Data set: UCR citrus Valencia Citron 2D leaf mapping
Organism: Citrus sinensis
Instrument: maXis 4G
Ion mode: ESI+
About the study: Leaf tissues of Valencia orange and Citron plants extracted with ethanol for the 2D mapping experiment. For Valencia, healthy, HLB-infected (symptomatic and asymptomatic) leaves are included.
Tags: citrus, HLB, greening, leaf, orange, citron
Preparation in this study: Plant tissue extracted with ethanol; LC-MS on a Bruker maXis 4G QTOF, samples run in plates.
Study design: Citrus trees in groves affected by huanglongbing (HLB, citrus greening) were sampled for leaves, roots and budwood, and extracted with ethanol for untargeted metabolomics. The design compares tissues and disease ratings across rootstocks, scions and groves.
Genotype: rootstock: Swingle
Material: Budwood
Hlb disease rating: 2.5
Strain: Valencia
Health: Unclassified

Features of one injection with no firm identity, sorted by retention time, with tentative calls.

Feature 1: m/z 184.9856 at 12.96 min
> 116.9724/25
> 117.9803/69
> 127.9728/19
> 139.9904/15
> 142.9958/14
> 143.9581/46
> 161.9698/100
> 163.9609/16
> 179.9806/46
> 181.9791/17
Reads as inorganic or metal-containing ion.

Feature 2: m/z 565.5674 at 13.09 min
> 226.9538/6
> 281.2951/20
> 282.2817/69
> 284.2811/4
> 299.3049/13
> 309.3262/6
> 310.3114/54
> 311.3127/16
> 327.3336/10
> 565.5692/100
The ion is C36H73N2O2+. This scan alone may not settle the call.

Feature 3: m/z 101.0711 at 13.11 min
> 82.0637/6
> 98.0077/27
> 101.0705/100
Tentative composition C4H9N2O+. This scan alone may not settle the call.

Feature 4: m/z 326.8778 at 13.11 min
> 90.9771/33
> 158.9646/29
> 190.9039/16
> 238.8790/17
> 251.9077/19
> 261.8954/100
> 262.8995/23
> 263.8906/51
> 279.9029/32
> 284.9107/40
Reads as inorganic or metal-containing ion.

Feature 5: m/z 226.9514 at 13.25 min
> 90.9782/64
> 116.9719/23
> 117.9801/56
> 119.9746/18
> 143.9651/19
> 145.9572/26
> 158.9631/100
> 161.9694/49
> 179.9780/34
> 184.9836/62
Reads as inorganic or metal-containing ion.

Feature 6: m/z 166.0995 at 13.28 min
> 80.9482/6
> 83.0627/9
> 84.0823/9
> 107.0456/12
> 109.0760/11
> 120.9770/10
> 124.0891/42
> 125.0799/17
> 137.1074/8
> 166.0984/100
Neutral losses: C2H2O to 124.0891. Fragments with one fitting formula: 109.0760 C6H9N2+. No formula scored well. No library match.

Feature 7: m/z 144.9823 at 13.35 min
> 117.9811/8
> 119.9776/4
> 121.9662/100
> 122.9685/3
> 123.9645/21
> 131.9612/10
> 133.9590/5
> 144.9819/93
Reads as inorganic or metal-containing ion.

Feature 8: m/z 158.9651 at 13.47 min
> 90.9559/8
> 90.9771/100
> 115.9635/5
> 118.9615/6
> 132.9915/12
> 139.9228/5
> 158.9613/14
Reads as salt cluster ion (C2H2O4Na3+). This scan alone may not settle the call.

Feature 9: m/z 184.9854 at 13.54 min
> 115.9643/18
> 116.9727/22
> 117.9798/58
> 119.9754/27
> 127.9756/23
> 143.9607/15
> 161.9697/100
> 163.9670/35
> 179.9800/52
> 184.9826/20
Reads as inorganic or metal-containing ion.

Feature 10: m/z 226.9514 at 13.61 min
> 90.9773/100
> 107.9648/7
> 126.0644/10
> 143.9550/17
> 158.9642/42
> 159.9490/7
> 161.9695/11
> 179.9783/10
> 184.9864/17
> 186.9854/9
Reads as inorganic or metal-containing ion.

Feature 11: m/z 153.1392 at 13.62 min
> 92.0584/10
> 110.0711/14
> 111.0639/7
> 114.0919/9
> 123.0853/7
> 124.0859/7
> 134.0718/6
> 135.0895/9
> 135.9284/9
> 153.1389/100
Tentative composition C9H17N2+. This scan alone may not settle the call.

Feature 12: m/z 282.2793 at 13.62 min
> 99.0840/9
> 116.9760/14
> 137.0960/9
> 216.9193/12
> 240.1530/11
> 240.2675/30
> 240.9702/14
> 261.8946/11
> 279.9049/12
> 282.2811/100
Tentative composition C18H36NO+.

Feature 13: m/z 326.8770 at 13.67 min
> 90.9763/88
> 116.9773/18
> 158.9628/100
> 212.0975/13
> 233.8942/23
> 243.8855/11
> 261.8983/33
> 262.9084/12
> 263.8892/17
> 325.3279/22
Reads as inorganic or metal-containing ion.

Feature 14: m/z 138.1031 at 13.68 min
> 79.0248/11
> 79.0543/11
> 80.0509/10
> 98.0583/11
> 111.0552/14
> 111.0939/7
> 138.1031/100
Tentative composition C7H12N3+. This scan alone may not settle the call.

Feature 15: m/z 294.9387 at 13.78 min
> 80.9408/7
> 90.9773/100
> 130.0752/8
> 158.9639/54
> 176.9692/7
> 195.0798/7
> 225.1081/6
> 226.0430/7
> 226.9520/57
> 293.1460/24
Reads as inorganic or metal-containing ion.

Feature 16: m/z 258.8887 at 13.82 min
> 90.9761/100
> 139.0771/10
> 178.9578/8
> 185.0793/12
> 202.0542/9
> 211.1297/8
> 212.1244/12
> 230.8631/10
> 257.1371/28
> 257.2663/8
Reads as inorganic or metal-containing ion. This scan alone may not settle the call.

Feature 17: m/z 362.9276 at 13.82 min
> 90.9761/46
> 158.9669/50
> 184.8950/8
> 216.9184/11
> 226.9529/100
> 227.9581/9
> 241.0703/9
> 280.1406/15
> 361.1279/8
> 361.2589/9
Reads as inorganic or metal-containing ion.

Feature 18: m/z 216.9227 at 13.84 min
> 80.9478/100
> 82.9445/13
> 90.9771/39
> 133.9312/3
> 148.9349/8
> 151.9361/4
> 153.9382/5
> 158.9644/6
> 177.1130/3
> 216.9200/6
Reads as salt cluster ion (C2O2ClF3Na3+).

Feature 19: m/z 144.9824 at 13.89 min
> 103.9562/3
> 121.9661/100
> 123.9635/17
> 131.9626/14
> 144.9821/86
Reads as inorganic or metal-containing ion.

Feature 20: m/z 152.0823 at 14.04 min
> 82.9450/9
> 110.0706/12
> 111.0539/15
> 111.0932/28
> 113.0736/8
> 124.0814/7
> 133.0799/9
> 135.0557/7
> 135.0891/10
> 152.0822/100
Tentative composition C7H10N3O+. This scan alone may not settle the call.

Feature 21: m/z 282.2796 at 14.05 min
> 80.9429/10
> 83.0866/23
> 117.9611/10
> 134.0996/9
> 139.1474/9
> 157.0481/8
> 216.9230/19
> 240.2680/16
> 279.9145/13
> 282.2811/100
Tentative composition C18H36NO+.

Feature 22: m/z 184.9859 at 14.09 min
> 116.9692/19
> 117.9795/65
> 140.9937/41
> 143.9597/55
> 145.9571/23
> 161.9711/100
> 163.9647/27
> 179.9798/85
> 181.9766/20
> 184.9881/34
Reads as inorganic or metal-containing ion.

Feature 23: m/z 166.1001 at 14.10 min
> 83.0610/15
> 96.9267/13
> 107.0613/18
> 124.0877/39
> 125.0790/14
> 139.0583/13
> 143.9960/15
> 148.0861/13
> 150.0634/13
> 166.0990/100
No formula scored well. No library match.

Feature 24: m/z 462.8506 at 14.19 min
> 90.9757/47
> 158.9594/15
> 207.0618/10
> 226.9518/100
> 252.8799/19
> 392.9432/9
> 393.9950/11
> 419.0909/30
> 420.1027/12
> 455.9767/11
Reads as inorganic or metal-containing ion.

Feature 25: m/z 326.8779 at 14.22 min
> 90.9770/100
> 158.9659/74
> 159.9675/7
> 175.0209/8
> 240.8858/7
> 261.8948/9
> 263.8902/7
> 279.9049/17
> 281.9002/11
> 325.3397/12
Reads as inorganic or metal-containing ion.

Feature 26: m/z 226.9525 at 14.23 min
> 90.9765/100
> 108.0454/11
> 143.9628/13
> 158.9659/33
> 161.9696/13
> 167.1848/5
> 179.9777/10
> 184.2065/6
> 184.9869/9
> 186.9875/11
Reads as inorganic or metal-containing ion.

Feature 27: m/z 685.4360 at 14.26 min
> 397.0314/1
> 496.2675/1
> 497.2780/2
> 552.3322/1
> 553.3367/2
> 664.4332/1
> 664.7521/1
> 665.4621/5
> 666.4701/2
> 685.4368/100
Tentative composition C42H63NaO4P+. This ion alone may not settle the call.

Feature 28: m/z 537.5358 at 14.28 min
> 281.2957/19 [C18H37N2+]
> 282.2362/4
> 282.2798/100 [C18H36NO+]
> 283.2827/14
> 284.2867/2
> 299.3068/22 [C18H39N2O+]
> 300.2827/2
> 300.3054/4
> 310.3114/2
> 537.5362/70 [C34H69N2O2+ (precursor)]
[M+H]+ of C34H68N2O2; a weak lead is N-[2-(hexadecanoylamino)ethyl]hexadecanamide, CCCCCCCCCCCCCCCC(=O)NCCNC(=O)CCCCCCCCCCCCCCC or something close to it. Likely class: Fatty Acyls.
Possible structures for C34H68N2O2 [M+H]+ (probability): 0.67 N-[2-(hexadecanoylamino)ethyl]hexadecanamide, CCCCCCCCCCCCCCCC(=O)NCCNC(=O)CCCCCCCCCCCCCCC; 0.33 none of these

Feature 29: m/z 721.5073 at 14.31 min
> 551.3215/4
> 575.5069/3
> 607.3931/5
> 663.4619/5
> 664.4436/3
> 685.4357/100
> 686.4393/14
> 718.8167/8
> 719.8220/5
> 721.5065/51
Tentative composition C44H70N2O4P+. This ion alone may not settle the call. Much of the strong signal is not assigned to this ion.

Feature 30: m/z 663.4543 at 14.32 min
> 251.0487/11
> 327.0787/31 [C18H16O4P+]
> 383.1426/34 [C22H24O4P+]
> 439.2069/45
> 495.2671/81 [C30H40O4P+]
> 551.3286/65 [C34H48O4P+]
> 552.3304/23
> 607.3844/44
> 608.3887/12
> 663.4546/100 [C42H64O4P+ (precursor)]
[M+H]+ of C42H63O4P, probably Tris(2,4-di-tert-butylphenyl)phosphate, CC(C)(C)c1ccc(OP(=O)(Oc2ccc(C(C)(C)C)cc2C(C)(C)C)Oc2ccc(C(C)(C)C)cc2C(C)(C)C)c(C(C)(C)C)c1. Likely class: Organic phosphoric acids and derivatives.
Possible structures for C42H63O4P [M+H]+ (probability): 0.80 Tris(2,4-di-tert-butylphenyl)phosphate, CC(C)(C)c1ccc(OP(=O)(Oc2ccc(C(C)(C)C)cc2C(C)(C)C)Oc2ccc(C(C)(C)C)cc2C(C)(C)C)c(C(C)(C)C)c1; 0.20 none of these

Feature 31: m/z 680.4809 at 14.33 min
> 383.1426/14 [C22H24O4P+]
> 439.2056/19 [C26H32O4P+]
> 495.2655/29 [C30H40O4P+]
> 551.3286/23 [C34H48O4P+]
> 552.3345/9
> 607.3932/24 [C38H56O4P+]
> 608.3912/10
> 663.4542/100 [C42H64O4P+]
> 664.4588/38
> 665.4594/9
[M+NH4]+ of C42H63O4P, probably Tris(2,4-di-tert-butylphenyl)phosphate, CC(C)(C)c1ccc(OP(=O)(Oc2ccc(C(C)(C)C)cc2C(C)(C)C)Oc2ccc(C(C)(C)C)cc2C(C)(C)C)c(C(C)(C)C)c1. Likely class: Organic phosphoric acids and derivatives.
Possible structures for C42H63O4P [M+NH4]+ (probability): 0.78 Tris(2,4-di-tert-butylphenyl)phosphate, CC(C)(C)c1ccc(OP(=O)(Oc2ccc(C(C)(C)C)cc2C(C)(C)C)Oc2ccc(C(C)(C)C)cc2C(C)(C)C)c(C(C)(C)C)c1; 0.22 none of these

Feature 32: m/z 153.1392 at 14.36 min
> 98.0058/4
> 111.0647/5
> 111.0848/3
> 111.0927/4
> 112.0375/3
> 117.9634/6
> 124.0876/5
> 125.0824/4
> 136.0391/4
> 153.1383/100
Tentative composition C9H17N2+. This scan alone may not settle the call.

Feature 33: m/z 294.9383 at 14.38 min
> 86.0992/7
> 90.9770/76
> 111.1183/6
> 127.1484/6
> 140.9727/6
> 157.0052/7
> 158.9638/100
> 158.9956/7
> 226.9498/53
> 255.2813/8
Reads as salt cluster ion (C4O4F6Na3+).

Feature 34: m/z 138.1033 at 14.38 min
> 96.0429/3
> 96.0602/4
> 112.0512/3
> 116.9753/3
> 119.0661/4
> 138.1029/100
Tentative composition C7H12N3+. This scan alone may not settle the call.
